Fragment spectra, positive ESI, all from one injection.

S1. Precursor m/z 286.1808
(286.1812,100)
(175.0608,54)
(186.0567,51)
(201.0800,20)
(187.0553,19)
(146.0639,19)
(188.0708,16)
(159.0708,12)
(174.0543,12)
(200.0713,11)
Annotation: Peaks explained: 200.0713 C12H10NO2+, 188.0708 C11H10NO2+, 186.0567 C11H8NO2+, 174.0543 C10H8NO2+. Ion formula probably C18H24NO2+. RT 341 s.

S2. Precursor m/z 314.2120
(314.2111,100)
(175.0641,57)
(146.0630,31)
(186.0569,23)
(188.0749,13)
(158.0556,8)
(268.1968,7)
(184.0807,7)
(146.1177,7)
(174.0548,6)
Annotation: Ion formula probably C20H28NO2+. This scan alone may not settle the call. RT 339 s.
Possible structures for C20H27NO2 [M+H]+ (probability): 1-hydroxy-2-[(Z)-undec-4-enyl]quinolin-4-one, CCCCCCC=CCCCc1cc(=O)c2ccccc2n1O: 15% | 2-((Z)-undec-4'-enyl)-4-hydroxyquinoline N-oxide, CCCCCCC=CCCCc1cc(O)c2ccccc2[n+]1[O-]: 3% | other: 82%

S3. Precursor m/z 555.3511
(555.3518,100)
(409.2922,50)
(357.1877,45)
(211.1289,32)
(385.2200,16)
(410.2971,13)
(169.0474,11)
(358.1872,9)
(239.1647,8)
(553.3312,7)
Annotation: Precursor loses C6H10O4 to 409.2922. Peaks explained: 239.1647 C14H23O3+, 211.1289 C10H20NaO3+, 169.0474 C6H10NaO4+. [M+Na]+ of C28H52O9; a weak lead is CCCCCCCCCC(CC(=O)O)OC(=O)CC(CCCCCCC)OC1OC(C)C(O)C(O)C1O or something close to it. Class: Fatty Acyls. RT 340 s.
Possible structures for C28H52O9 [M+Na]+ (probability): CCCCCCCCCC(CC(=O)O)OC(=O)CC(CCCCCCC)OC1OC(C)C(O)C(O)C1O: 40% | CCCCCCCCCC(CC(=O)OC(CCCCCCC)CC(=O)O)OC1OC(C)C(O)C(O)C1O: 15% | other: 45%

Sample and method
Organism: Pseudomonas aeruginosa
Acquired on: microTOF LC
Extract: ethyl acetate/methanol
Genotype: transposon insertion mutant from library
Strain: PA14
Data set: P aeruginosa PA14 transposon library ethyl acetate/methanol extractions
Keywords: proteomics
